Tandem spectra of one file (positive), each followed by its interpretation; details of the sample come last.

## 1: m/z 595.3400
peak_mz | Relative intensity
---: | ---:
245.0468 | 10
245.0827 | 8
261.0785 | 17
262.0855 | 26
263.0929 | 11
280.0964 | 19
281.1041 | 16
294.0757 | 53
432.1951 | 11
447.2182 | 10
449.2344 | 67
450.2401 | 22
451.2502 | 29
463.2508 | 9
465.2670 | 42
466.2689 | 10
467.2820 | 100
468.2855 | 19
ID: Tentative composition C32H49O10+. What was isolated is the M+2 isotope of that ion. Observed at 7.0 min.

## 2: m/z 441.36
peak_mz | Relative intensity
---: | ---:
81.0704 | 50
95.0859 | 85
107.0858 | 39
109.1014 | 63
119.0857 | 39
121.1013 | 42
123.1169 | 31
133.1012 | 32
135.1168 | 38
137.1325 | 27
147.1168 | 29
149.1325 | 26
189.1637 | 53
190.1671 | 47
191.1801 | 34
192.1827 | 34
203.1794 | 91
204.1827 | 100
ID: By mass alone: 149.1325 C11H17+, 147.1168 C11H15+, 137.1325 C10H17+, 123.1169 C9H15+, 119.0857 C9H11+, 109.1014 C8H13+, 107.0858 C8H11+, 95.0859 C7H11+, 81.0704 C6H9+. Observed at 7.0 min.

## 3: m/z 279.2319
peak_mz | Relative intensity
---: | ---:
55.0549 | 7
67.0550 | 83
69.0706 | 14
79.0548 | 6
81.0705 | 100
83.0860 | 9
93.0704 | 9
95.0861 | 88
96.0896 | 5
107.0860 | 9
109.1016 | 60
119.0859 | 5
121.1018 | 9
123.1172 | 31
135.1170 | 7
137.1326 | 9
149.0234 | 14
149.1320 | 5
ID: By mass alone: 137.1326 C10H17+, 123.1172 C9H15+, 109.1016 C8H13+, 107.0860 C8H11+, 95.0861 C7H11+, 93.0704 C7H9+, 83.0860 C6H11+, 81.0705 C6H9+, 79.0548 C6H7+. Observed at 6.9 min.

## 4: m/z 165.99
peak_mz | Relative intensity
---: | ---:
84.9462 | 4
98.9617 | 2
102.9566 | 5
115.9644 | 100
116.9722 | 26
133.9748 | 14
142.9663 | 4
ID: Likely inorganic or metal-containing ion. (p = 0.80). Observed at 7.0 min.

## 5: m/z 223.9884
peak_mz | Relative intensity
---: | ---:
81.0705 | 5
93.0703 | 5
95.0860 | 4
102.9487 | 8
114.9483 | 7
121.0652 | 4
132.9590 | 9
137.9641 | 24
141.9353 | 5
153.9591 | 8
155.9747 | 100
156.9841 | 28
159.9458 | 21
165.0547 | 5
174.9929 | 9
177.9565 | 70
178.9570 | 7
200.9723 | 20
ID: Likely inorganic or metal-containing ion. (p = 0.80). Observed at 7.0 min.

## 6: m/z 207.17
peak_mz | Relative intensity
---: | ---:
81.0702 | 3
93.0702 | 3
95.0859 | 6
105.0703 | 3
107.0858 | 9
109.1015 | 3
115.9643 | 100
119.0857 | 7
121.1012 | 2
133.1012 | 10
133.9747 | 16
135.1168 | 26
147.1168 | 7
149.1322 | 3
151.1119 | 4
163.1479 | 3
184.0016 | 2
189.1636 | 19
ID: Not annotated. Observed at 6.9 min.

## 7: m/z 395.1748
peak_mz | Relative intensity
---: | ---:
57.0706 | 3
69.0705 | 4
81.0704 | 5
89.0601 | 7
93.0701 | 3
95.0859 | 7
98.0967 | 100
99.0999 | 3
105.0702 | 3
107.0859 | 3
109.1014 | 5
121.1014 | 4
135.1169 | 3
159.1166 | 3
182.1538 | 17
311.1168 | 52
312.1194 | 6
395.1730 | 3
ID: By mass alone: 98.0967 C6H12N+, 95.0859 C7H11+, 89.0601 C4H9O2+, 81.0704 C6H9+. Observed at 7.1 min.

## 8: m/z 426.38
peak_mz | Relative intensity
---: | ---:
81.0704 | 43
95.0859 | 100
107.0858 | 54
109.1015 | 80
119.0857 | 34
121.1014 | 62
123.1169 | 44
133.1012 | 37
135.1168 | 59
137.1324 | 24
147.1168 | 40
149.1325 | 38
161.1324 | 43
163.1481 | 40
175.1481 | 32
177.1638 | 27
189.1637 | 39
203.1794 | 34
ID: By mass alone: 163.1481 C12H19+, 161.1324 C12H17+, 149.1325 C11H17+, 147.1168 C11H15+, 137.1324 C10H17+, 123.1169 C9H15+, 119.0857 C9H11+, 109.1015 C8H13+, 107.0858 C8H11+, 95.0859 C7H11+, 81.0704 C6H9+. Observed at 7.1 min.

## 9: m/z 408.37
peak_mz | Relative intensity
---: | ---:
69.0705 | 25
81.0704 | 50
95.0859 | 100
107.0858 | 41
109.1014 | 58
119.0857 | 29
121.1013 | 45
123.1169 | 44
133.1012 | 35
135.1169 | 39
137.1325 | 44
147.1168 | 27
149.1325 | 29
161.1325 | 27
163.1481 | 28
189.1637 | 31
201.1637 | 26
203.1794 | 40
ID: Tentative composition C30H47+. What was isolated is the M+1 isotope of that ion. (p = 0.87). Observed at 7.1 min.

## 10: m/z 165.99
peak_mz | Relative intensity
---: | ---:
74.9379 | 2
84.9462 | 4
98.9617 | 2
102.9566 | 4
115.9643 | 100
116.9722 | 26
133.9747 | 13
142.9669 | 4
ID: Likely inorganic or metal-containing ion. (p = 0.80). Observed at 7.0 min.

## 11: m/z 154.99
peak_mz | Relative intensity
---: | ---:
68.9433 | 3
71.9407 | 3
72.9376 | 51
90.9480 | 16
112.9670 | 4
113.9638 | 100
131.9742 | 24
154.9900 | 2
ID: Likely inorganic or metal-containing ion. (p = 0.80). Observed at 7.1 min.

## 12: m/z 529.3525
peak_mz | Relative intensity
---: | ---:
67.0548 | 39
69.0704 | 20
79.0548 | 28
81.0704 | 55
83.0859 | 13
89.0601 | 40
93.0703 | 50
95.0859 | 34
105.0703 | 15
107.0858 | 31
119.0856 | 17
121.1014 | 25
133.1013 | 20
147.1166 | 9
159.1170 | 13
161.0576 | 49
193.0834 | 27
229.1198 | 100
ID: By mass alone: 159.1170 C12H15+, 147.1166 C11H15+, 119.0856 C9H11+, 107.0858 C8H11+, 105.0703 C8H9+, 95.0859 C7H11+, 93.0703 C7H9+, 89.0601 C4H9O2+, 83.0859 C6H11+, 81.0704 C6H9+, 79.0548 C6H7+, 69.0704 C5H9+. Commonly read as 89.0601 (polyethylene glycol unit), though other structures fit. Observed at 7.0 min.

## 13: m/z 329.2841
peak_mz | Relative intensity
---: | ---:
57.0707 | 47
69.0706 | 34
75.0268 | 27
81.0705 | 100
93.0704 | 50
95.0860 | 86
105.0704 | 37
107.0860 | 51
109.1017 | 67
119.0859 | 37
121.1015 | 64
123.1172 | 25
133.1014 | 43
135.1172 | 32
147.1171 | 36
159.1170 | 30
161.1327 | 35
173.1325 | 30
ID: By mass alone: 173.1325 C13H17+, 161.1327 C12H17+, 159.1170 C12H15+, 147.1171 C11H15+, 123.1172 C9H15+, 119.0859 C9H11+, 109.1017 C8H13+, 107.0860 C8H11+, 105.0704 C8H9+, 95.0860 C7H11+, 93.0704 C7H9+, 81.0705 C6H9+. Observed at 6.9 min.

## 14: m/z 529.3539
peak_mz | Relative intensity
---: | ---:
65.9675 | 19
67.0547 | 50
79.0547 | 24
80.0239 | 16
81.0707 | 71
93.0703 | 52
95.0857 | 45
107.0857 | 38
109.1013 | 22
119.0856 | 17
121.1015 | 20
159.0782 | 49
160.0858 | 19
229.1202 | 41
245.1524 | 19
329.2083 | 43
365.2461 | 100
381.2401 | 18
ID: By mass alone: 119.0856 C9H11+, 109.1013 C8H13+, 107.0857 C8H11+, 95.0857 C7H11+, 93.0703 C7H9+, 80.0239 C3H2N3+, 79.0547 C6H7+, 67.0547 C5H7+. Observed at 6.9 min.

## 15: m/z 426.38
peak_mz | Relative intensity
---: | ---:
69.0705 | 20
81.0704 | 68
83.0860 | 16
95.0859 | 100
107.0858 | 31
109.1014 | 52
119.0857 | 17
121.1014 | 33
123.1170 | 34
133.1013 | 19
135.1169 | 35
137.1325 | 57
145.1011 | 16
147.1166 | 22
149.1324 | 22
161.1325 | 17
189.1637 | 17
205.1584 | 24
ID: By mass alone: 161.1325 C12H17+, 149.1324 C11H17+, 147.1166 C11H15+, 145.1011 C11H13+, 137.1325 C10H17+, 123.1170 C9H15+, 119.0857 C9H11+, 109.1014 C8H13+, 107.0858 C8H11+, 95.0859 C7H11+, 83.0860 C6H11+, 81.0704 C6H9+, 69.0705 C5H9+. Observed at 7.0 min.

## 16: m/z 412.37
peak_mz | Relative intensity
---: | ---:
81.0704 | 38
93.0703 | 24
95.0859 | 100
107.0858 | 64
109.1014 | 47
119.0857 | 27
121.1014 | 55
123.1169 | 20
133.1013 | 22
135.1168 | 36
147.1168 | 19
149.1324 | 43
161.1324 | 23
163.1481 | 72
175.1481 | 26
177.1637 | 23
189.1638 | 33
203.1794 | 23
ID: By mass alone: 163.1481 C12H19+, 161.1324 C12H17+, 149.1324 C11H17+, 147.1168 C11H15+, 123.1169 C9H15+, 119.0857 C9H11+, 109.1014 C8H13+, 107.0858 C8H11+, 95.0859 C7H11+, 93.0703 C7H9+, 81.0704 C6H9+. Observed at 7.0 min.

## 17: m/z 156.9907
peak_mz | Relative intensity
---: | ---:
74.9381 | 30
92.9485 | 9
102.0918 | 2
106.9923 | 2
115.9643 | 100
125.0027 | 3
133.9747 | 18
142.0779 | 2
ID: Likely inorganic or metal-containing ion. (p = 0.80). Observed at 7.0 min.

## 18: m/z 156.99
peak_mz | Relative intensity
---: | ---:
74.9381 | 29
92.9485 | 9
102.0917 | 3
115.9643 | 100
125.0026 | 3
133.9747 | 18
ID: Likely inorganic or metal-containing ion. (p = 0.80). Observed at 7.1 min.

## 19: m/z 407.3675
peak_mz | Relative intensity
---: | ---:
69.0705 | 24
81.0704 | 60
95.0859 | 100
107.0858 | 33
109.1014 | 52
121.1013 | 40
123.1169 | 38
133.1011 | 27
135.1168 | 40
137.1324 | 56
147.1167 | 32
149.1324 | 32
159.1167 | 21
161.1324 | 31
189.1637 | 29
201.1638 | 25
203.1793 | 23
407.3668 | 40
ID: By mass alone: 161.1324 C12H17+, 159.1167 C12H15+, 149.1324 C11H17+, 147.1167 C11H15+, 137.1324 C10H17+, 123.1169 C9H15+, 109.1014 C8H13+, 107.0858 C8H11+, 95.0859 C7H11+, 81.0704 C6H9+, 69.0705 C5H9+. Observed at 6.9 min.

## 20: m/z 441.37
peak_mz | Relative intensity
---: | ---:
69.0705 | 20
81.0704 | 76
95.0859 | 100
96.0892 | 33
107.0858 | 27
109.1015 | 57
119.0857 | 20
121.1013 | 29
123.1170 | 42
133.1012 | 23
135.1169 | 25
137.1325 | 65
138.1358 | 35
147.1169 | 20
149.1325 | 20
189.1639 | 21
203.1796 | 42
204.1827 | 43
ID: By mass alone: 149.1325 C11H17+, 147.1169 C11H15+, 137.1325 C10H17+, 123.1170 C9H15+, 119.0857 C9H11+, 109.1015 C8H13+, 107.0858 C8H11+, 95.0859 C7H11+, 81.0704 C6H9+, 69.0705 C5H9+. Observed at 7.0 min.

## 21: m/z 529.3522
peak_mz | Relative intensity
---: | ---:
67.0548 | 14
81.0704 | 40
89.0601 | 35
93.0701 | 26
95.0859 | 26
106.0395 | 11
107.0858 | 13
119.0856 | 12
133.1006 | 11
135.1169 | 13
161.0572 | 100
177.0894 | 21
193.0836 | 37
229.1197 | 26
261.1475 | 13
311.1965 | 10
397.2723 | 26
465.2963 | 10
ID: By mass alone: 119.0856 C9H11+, 107.0858 C8H11+, 95.0859 C7H11+, 93.0701 C7H9+, 89.0601 C4H9O2+, 81.0704 C6H9+, 67.0548 C5H7+. Commonly read as 89.0601 (polyethylene glycol unit), though other structures fit. Observed at 7.0 min.

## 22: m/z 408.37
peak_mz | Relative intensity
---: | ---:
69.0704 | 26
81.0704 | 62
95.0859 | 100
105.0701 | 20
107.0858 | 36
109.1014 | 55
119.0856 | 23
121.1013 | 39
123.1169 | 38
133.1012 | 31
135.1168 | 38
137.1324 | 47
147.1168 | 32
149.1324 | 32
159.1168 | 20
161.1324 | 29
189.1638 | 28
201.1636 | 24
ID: Ion formula C30H47+; adduct and structure open. What was isolated is the M+1 isotope of that ion. (p = 0.95). Observed at 6.9 min.

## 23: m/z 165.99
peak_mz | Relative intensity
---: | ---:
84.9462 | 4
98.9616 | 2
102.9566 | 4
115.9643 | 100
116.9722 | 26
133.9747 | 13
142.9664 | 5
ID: Likely inorganic or metal-containing ion. (p = 0.80). Observed at 7.1 min.

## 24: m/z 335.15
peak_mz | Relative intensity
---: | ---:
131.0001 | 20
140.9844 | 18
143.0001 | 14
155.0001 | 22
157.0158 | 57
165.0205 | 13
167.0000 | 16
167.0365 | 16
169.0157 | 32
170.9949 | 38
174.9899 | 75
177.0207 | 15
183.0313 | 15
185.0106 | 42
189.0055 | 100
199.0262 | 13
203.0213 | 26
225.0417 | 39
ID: Likely nickel adduct ion: NiC16H27N3O+. (p = 0.84). Observed at 6.9 min.

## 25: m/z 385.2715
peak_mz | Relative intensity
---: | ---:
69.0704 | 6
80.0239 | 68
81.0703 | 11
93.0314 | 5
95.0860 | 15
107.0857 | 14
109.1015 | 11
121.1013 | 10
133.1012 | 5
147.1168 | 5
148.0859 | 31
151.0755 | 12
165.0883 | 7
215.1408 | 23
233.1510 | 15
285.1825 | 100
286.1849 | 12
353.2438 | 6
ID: By mass alone: 151.0755 C9H11O2+, 109.1015 C8H13+, 107.0857 C8H11+, 95.0860 C7H11+, 81.0703 C6H9+, 69.0704 C5H9+. Observed at 6.9 min.

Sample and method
Source: Euphorbiaceae
Instrument: Q-Exactive Plus
Preparation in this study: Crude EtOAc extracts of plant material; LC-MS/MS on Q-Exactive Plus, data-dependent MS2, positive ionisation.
Extract: ethyl acetate
Method: Q-Exactive Plus, ddMS2, positive mode
Material: plant crude extract
Setting: New Caledonia
Title: New Caledonian Euphorbiaceae part2
Repository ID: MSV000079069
